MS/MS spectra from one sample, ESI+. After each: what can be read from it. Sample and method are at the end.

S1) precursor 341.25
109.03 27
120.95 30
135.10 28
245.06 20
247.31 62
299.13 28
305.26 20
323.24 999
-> Ion formula probably C23H33O2+. This spectrum alone may not be enough to confirm it.

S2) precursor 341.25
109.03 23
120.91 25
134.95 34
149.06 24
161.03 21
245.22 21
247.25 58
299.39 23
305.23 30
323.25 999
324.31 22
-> Ion formula probably C23H33O2+. This spectrum alone may not be enough to confirm it.

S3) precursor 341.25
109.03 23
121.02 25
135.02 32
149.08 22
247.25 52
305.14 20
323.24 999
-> Ion formula probably C23H33O2+. This spectrum alone may not be enough to confirm it.

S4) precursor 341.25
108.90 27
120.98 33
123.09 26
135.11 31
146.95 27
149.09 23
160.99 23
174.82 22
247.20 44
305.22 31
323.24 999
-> Ion formula probably C23H33O2+. This spectrum alone may not be enough to confirm it.

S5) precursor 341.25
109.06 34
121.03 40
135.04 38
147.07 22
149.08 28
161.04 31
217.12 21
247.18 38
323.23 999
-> Ion formula probably C23H33O2+. This spectrum alone may not be enough to confirm it.

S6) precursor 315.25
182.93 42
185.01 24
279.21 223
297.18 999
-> Ion formula probably C18H35O4+. This spectrum alone may not be enough to confirm it.

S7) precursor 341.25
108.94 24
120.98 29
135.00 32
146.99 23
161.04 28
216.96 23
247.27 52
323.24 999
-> Ion formula probably C23H33O2+. This spectrum alone may not be enough to confirm it.

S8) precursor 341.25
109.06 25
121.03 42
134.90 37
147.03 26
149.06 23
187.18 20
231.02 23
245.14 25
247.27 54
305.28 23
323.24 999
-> Ion formula probably C23H33O2+. This spectrum alone may not be enough to confirm it.

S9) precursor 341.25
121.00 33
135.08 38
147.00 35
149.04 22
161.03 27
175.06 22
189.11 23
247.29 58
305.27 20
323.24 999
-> Ion formula probably C23H33O2+. This spectrum alone may not be enough to confirm it.

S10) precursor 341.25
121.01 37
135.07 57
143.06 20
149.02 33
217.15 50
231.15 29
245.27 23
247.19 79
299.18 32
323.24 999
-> Ion formula probably C23H33O2+. This spectrum alone may not be enough to confirm it.

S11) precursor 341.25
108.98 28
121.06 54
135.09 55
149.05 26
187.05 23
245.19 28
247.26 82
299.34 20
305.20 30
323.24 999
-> Ion formula probably C23H33O2+. This spectrum alone may not be enough to confirm it.

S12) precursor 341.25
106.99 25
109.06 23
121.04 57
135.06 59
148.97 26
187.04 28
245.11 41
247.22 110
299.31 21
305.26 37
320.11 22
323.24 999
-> Ion formula probably C23H33O2+. This spectrum alone may not be enough to confirm it.

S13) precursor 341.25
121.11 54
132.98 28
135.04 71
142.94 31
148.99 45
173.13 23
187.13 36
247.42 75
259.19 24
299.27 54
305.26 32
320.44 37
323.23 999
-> Ion formula probably C23H33O2+. This spectrum alone may not be enough to confirm it.

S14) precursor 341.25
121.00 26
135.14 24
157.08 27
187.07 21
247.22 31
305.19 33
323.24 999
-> Ion formula probably C23H33O2+. This spectrum alone may not be enough to confirm it.

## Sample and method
Instrument: LTQ-FT
